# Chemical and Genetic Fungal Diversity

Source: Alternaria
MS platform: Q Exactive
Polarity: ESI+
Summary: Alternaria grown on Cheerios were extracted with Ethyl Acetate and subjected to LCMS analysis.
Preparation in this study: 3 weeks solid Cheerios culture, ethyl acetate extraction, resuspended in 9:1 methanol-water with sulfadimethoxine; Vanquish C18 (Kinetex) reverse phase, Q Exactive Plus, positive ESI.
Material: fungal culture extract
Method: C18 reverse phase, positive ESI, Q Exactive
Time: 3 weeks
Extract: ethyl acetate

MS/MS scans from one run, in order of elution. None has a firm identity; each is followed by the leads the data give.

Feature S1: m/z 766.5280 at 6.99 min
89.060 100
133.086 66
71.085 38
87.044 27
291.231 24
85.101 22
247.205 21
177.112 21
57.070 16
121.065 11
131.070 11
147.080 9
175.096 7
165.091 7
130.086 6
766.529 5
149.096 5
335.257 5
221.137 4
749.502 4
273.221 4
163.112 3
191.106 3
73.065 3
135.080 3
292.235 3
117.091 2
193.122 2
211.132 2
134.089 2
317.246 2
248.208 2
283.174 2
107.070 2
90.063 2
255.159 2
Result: Tentatively CCCCCCCCCc1ccc(OCCOCCOCCOCCOCCOCCOCCOCCOCCOCCOCCOCCO)cc1 or a related isomer (C39H72O13, [M+NH4]+).
Peak assignments: 57.070 = C4H9+; 71.085 = C5H11+; 85.101 = C6H13+; 87.044 = C4H7O2+; 89.060 = C4H9O2+; 121.065 = C8H9O+; 131.070 = C6H11O3+; 133.086 = C6H13O3+; 147.080 = C10H11O+; 149.096 = C10H13O+; 165.091 = C10H13O2+; 175.096 = C8H15O4+; 177.112 = C8H17O4+; 221.137 = C10H21O5+; 247.205 = C17H27O+; 291.231 = C19H31O2+; 335.257 = C21H35O3+; 766.529 = C39H76NO13+ precursor
Structure candidates for C39H72O13 [M+NH4]+, most likely first: CCCCCCCCCc1ccc(OCCOCCOCCOCCOCCOCCOCCOCCOCCOCCOCCOCCO)cc1 33%; CCCCCCC(C)(C)c1ccc(OCCOCCOCCOCCOCCOCCOCCOCCOCCOCCOCCOCCO)cc1 4%; not listed 63%

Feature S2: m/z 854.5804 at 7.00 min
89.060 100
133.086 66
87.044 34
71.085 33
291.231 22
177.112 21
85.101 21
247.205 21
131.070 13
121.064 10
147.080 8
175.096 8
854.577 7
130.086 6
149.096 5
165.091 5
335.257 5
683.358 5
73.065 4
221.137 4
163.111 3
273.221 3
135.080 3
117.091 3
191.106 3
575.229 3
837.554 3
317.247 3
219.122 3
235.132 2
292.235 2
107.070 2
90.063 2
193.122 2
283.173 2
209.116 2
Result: Tentatively CCCCCCCCCc1ccc(OCCOCCOCCOCCOCCOCCOCCOCCOCCOCCOCCOCCOCCOCCO)cc1 or a related isomer (C43H80O15, [M+NH4]+).
Peak assignments: 71.085 = C5H11+; 85.101 = C6H13+; 87.044 = C4H7O2+; 89.060 = C4H9O2+; 121.064 = C8H9O+; 131.070 = C6H11O3+; 133.086 = C6H13O3+; 147.080 = C10H11O+; 149.096 = C10H13O+; 165.091 = C10H13O2+; 175.096 = C8H15O4+; 177.112 = C8H17O4+; 247.205 = C17H27O+; 291.231 = C19H31O2+; 335.257 = C21H35O3+; 854.577 = C43H84NO15+ precursor
Structure candidates for C43H80O15 [M+NH4]+, most likely first: CCCCCCCCCc1ccc(OCCOCCOCCOCCOCCOCCOCCOCCOCCOCCOCCOCCOCCOCCO)cc1 33%; CCC(C)CCC(CC)c1ccc(OCCOCCOCCOCCOCCOCCOCCOCCOCCOCCOCCOCCOCCOCCO)cc1 6%; CCCCCCC(C)(C)c1ccc(OCCOCCOCCOCCOCCOCCOCCOCCOCCOCCOCCOCCOCCOCCO)cc1 4%; not listed 57%

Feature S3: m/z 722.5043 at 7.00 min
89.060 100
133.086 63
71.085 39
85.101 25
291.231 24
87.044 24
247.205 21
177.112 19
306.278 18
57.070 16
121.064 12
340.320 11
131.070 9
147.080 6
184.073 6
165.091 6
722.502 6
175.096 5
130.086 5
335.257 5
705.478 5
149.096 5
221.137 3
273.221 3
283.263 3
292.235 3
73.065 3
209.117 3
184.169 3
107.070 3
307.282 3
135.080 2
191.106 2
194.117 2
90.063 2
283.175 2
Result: Tentatively CCCCCCCCCc1ccc(OCCOCCOCCOCCOCCOCCOCCOCCOCCOCCOCCO)cc1 or a related isomer (C37H68O12, [M+NH4]+).
Peak assignments: 57.070 = C4H9+; 71.085 = C5H11+; 85.101 = C6H13+; 87.044 = C4H7O2+; 89.060 = C4H9O2+; 121.064 = C8H9O+; 131.070 = C6H11O3+; 133.086 = C6H13O3+; 147.080 = C10H11O+; 149.096 = C10H13O+; 165.091 = C10H13O2+; 175.096 = C8H15O4+; 177.112 = C8H17O4+; 247.205 = C17H27O+; 291.231 = C19H31O2+; 306.278 = C20H36NO+; 335.257 = C21H35O3+; 340.320 = C21H42NO2+; 705.478 = C37H69O12+ loss of NH3; 722.502 = C37H72NO12+ precursor
Structure candidates for C37H68O12 [M+NH4]+, most likely first: CCCCCCCCCc1ccc(OCCOCCOCCOCCOCCOCCOCCOCCOCCOCCOCCO)cc1 37%; CCCCCCC(C)(C)c1ccc(OCCOCCOCCOCCOCCOCCOCCOCCOCCOCCOCCO)cc1 11%; CCC(C)CCC(CC)c1ccc(OCCOCCOCCOCCOCCOCCOCCOCCOCCOCCOCCO)cc1 6%; not listed 46%

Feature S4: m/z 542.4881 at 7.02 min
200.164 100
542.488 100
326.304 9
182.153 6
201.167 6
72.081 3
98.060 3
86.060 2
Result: Ion formula probably C31H64N3O4+.
Peak assignments: 182.153 = C11H20NO+; 200.164 = C11H22NO2+; 326.304 = C20H40NO2+; 542.488 = C31H64N3O4+ precursor

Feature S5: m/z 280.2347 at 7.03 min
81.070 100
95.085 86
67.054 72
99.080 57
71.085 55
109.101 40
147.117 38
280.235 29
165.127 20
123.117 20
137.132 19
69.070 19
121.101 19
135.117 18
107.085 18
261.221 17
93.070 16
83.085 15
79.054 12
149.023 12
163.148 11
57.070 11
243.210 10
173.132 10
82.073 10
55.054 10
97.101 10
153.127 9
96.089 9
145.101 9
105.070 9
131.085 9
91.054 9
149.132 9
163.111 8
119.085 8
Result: Ion formula probably C18H31O2+. What was isolated is the M+1 isotope of that ion.

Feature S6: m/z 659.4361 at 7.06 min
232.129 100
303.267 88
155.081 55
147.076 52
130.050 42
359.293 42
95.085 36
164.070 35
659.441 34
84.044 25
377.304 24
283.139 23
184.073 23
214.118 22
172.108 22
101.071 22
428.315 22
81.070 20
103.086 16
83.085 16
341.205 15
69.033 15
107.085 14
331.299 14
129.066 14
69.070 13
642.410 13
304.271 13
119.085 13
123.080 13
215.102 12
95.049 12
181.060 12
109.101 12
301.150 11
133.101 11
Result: Tentatively Fusaristatin A, C=C1NC(=O)C(C)C(CCC(C)C(=O)C=CC(C)=CCCC(C)CCCCCC)OC(=O)C(CCC(N)=O)NC(=O)C(C)CNC1=O or a related isomer (C36H58N4O7, [M+H]+).
Peak assignments: 69.033 = C4H5O+; 69.070 = C5H9+; 81.070 = C6H9+; 83.085 = C6H11+; 84.044 = C4H6NO+; 95.049 = C6H7O+; 95.085 = C7H11+; 101.071 = C4H9N2O+; 103.086 = C4H11N2O+; 107.085 = C8H11+; 109.101 = C8H13+; 119.085 = C9H11+; 123.080 = C8H11O+; 129.066 = C5H9N2O2+; 130.050 = C5H8NO3+; 133.101 = C10H13+; 147.076 = C5H11N2O3+; 155.081 = C7H11N2O2+; 164.070 = C9H10NO2+; 172.108 = C7H14N3O2+; 181.060 = C8H9N2O3+; 214.118 = C9H16N3O3+; 215.102 = C9H15N2O4+; 232.129 = C9H18N3O4+; 283.139 = C12H19N4O4+; 301.150 = C12H21N4O5+; 303.267 = C21H35O+; 331.299 = C23H39O+; 359.293 = C24H39O2+; 377.304 = C24H41O3+; 428.315 = C27H42NO3+; 642.410 = C36H56N3O7+ loss of NH3; 659.441 = C36H59N4O7+ precursor
Structure candidates for C36H58N4O7 [M+H]+, most likely first: Fusaristatin A, C=C1NC(=O)C(C)C(CCC(C)C(=O)C=CC(C)=CCCC(C)CCCCCC)OC(=O)C(CCC(N)=O)NC(=O)C(C)CNC1=O 69%; not listed 31%

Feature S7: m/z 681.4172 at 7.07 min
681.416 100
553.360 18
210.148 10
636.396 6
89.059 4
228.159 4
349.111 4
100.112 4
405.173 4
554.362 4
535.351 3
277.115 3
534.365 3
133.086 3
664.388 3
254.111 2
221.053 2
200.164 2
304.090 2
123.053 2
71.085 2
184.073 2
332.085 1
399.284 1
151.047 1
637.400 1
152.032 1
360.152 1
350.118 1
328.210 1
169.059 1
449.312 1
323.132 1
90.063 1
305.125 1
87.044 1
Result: Ion C36H58N4NaO7+, likely [M+Na]+ of C36H58N4O7; structure open.
Peak assignments: 71.085 = C5H11+; 87.044 = C4H7O2+; 100.112 = C6H14N+; 123.053 = C4H8N2NaO+; 151.047 = C5H8N2NaO2+; 152.032 = C5H7NNaO3+; 169.059 = C5H10N2NaO3+; 184.073 = C10H11NNaO+; 200.164 = C11H22NO2+; 210.148 = C12H20NO2+; 221.053 = C8H10N2NaO4+; 228.159 = C12H22NO3+; 254.111 = C9H17N3NaO4+; 304.090 = C12H15N3NaO5+; 323.132 = C12H20N4NaO5+; 328.210 = C17H30NO5+; 332.085 = C13H15N3NaO6+; 349.111 = C13H18N4NaO6+; 360.152 = C16H23N3NaO5+; 399.284 = C21H39N2O5+; 405.173 = C17H26N4NaO6+; 534.365 = C31H49N3NaO3+; 636.396 = C35H55N3NaO6+ loss of CH3NO; 681.416 = C36H58N4NaO7+ precursor
Structure candidates for C36H58N4O7 [M+Na]+, most likely first: Fusaristatin A, C=C1NC(=O)C(C)C(CCC(C)C(=O)C=CC(C)=CCCC(C)CCCCCC)OC(=O)C(CCC(N)=O)NC(=O)C(C)CNC1=O 50%; not listed 50%

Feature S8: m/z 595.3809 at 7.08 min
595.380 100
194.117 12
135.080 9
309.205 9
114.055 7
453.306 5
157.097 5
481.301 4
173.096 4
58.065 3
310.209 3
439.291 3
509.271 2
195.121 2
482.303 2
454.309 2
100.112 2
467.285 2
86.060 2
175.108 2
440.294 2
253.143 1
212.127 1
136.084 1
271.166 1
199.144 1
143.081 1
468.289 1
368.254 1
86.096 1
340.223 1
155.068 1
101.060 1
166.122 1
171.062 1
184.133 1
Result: Fragments with one fitting formula: 166.122 C10H16NO+, 157.097 C7H13N2O2+, 143.081 C6H11N2O2+, 135.080 C9H11O+, 114.055 C5H8NO2+, 101.060 C5H9O2+, 100.112 C6H14N+, 86.096 C5H12N+, 86.060 C4H8NO+, 58.065 C3H8N+. Ranked ion formulas (unconfirmed): C29H51N6O7+ (93% of fragment height). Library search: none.

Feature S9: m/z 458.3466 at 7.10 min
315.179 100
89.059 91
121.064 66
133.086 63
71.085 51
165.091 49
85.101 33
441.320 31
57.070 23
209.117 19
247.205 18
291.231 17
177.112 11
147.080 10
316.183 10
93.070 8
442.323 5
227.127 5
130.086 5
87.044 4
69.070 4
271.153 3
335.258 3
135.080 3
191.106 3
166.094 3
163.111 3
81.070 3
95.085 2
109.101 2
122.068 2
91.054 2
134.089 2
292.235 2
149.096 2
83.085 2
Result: Tentatively CCCCCCCCCc1ccc(OCCOCCOCCOCCOCCO)cc1 or a related isomer (C25H44O6, [M+NH4]+). Class: Benzene and substituted derivatives.
Peak assignments: 57.070 = C4H9+; 71.085 = C5H11+; 85.101 = C6H13+; 87.044 = C4H7O2+; 93.070 = C7H9+; 121.064 = C8H9O+; 147.080 = C10H11O+; 165.091 = C10H13O2+; 209.117 = C12H17O3+; 227.127 = C12H19O4+; 247.205 = C17H27O+; 315.179 = C16H27O6+; 441.320 = C25H45O6+ loss of NH3
Structure candidates for C25H44O6 [M+NH4]+, most likely first: CCCCCCC(C)(C)c1ccc(OCCOCCOCCOCCOCCO)cc1 28%; CCCCCCCCCc1ccc(OCCOCCOCCOCCOCCO)cc1 14%; not listed 58%

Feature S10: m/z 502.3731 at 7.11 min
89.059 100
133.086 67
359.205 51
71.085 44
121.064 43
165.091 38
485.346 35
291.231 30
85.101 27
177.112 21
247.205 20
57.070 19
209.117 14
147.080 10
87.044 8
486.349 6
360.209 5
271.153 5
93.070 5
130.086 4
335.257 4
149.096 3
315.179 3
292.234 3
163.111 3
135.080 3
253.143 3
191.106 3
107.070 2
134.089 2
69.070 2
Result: Tentatively CCCCCCCCCc1ccc(OCCOCCOCCOCCOCCOCCO)cc1 or a related isomer (C27H48O7, [M+NH4]+).
Peak assignments: 57.070 = C4H9+; 71.085 = C5H11+; 85.101 = C6H13+; 87.044 = C4H7O2+; 93.070 = C7H9+; 121.064 = C8H9O+; 147.080 = C10H11O+; 165.091 = C10H13O2+; 209.117 = C12H17O3+; 247.205 = C17H27O+; 271.153 = C14H23O5+; 359.205 = C18H31O7+; 485.346 = C27H49O7+ loss of NH3
Structure candidates for C27H48O7 [M+NH4]+, most likely first: CCCCCCC(C)(C)c1ccc(OCCOCCOCCOCCOCCOCCO)cc1 21%; CCCCCCCCCc1ccc(OCCOCCOCCOCCOCCOCCO)cc1 14%; not listed 65%

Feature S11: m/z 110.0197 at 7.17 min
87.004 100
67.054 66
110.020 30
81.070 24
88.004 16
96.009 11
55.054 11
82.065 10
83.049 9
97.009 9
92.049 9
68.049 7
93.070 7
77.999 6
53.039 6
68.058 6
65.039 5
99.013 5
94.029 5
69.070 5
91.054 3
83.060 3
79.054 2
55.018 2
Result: Reads as magnesium adduct ion (MgC2H4N3O+). A better scan would help confirm this.

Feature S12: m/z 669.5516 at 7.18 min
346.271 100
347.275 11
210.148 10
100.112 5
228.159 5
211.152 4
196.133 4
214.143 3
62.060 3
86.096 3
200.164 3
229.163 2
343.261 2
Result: Ion formula probably C40H74N2NaO4+.
Peak assignments: 100.112 = C6H14N+; 210.148 = C12H20NO2+; 228.159 = C12H22NO3+; 346.271 = C20H37NNaO2+

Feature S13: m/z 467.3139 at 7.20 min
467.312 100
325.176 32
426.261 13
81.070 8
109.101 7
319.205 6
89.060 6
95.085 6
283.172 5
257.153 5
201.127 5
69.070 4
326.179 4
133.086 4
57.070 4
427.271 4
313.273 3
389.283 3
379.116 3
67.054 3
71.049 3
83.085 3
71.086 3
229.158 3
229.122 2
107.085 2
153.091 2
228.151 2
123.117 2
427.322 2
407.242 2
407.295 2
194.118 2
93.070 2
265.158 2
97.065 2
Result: A weak lead: LPA 20:0, C23H47O7P, [M+H]+. A better scan would help confirm this.
Peak assignments: 57.070 = C4H9+; 67.054 = C5H7+; 69.070 = C5H9+; 71.049 = C4H7O+; 71.086 = C5H11+; 81.070 = C6H9+; 83.085 = C6H11+; 89.060 = C4H9O2+; 93.070 = C7H9+; 95.085 = C7H11+; 97.065 = C6H9O+; 107.085 = C8H11+; 109.101 = C8H13+; 123.117 = C9H15+; 133.086 = C6H13O3+; 153.091 = C9H13O2+; 201.127 = C14H17O+; 229.122 = C15H17O2+; 229.158 = C16H21O+; 313.273 = C19H37O3+; 325.176 = C14H30O6P+; 467.312 = C23H48O7P+ precursor

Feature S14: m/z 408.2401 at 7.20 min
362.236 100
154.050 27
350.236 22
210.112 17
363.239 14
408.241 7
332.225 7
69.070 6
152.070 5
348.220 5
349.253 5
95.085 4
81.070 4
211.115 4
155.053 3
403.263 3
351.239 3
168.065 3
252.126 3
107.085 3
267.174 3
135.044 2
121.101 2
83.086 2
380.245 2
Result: Precursor loses CH2O2 to 362.236. Ranked ion formulas (unconfirmed): C19H38NO6S+ (77% of fragment height); C22H35ClN3O2+ (77% of fragment height). The first would be C19H37NO6S as [M+H]+. Under C19H38NO6S+: fragments: 362.236 C18H36NO4S+, 350.236 C17H36NO4S+, 348.220 C17H34NO4S+, 332.225 C17H34NO3S+, 210.112 C11H16NO3+, 154.050 C7H8NO3+, 152.070 C8H10NO2+, 69.070 C5H9+. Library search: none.

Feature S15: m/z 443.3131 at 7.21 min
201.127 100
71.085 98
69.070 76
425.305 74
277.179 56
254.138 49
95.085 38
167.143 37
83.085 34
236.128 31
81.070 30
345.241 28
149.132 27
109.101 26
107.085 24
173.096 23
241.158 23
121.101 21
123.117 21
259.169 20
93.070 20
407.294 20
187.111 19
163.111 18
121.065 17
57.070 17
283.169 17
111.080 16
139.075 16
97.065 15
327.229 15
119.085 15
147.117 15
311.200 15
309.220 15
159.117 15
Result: Ion formula probably C28H43O4+. A better scan would help confirm this.
Peak assignments: 57.070 = C4H9+; 69.070 = C5H9+; 71.085 = C5H11+; 81.070 = C6H9+; 83.085 = C6H11+; 93.070 = C7H9+; 95.085 = C7H11+; 97.065 = C6H9O+; 107.085 = C8H11+; 109.101 = C8H13+; 111.080 = C7H11O+; 119.085 = C9H11+; 121.065 = C8H9O+; 121.101 = C9H13+; 123.117 = C9H15+; 139.075 = C8H11O2+; 147.117 = C11H15+; 149.132 = C11H17+; 159.117 = C12H15+; 163.111 = C11H15O+; 167.143 = C11H19O+; 173.096 = C12H13O+; 187.111 = C13H15O+; 201.127 = C14H17O+; 241.158 = C17H21O+; 259.169 = C17H23O2+; 277.179 = C17H25O3+; 283.169 = C19H23O2+; 309.220 = C22H29O+; 311.200 = C21H27O2+; 345.241 = C22H33O3+ loss of C6H10O; 407.294 = C28H39O2+ loss of 2 H2O; 425.305 = C28H41O3+ loss of H2O

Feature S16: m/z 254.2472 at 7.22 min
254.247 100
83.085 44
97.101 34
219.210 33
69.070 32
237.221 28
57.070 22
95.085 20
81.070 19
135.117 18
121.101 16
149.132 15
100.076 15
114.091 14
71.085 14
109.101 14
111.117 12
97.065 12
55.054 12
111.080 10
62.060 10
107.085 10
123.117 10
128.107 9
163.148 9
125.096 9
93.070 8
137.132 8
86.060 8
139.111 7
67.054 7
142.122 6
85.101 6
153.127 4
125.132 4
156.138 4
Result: Ion C16H32NO+, likely [M+H]+ of C16H31NO; structure open. Class: Fatty Acyls.
Peak assignments: 55.054 = C4H7+; 57.070 = C4H9+; 62.060 = C2H8NO+; 67.054 = C5H7+; 69.070 = C5H9+; 71.085 = C5H11+; 81.070 = C6H9+; 83.085 = C6H11+; 85.101 = C6H13+; 86.060 = C4H8NO+; 93.070 = C7H9+; 95.085 = C7H11+; 97.065 = C6H9O+; 97.101 = C7H13+; 100.076 = C5H10NO+; 107.085 = C8H11+; 109.101 = C8H13+; 111.080 = C7H11O+; 111.117 = C8H15+; 114.091 = C6H12NO+; 121.101 = C9H13+; 123.117 = C9H15+; 125.096 = C8H13O+; 125.132 = C9H17+; 128.107 = C7H14NO+; 135.117 = C10H15+; 137.132 = C10H17+; 139.111 = C9H15O+; 142.122 = C8H16NO+; 153.127 = C10H17O+; 156.138 = C9H18NO+ loss of C7H14; 219.210 = C16H27+ loss of H2O + NH3; 237.221 = C16H29O+ loss of NH3; 254.247 = C16H32NO+ precursor
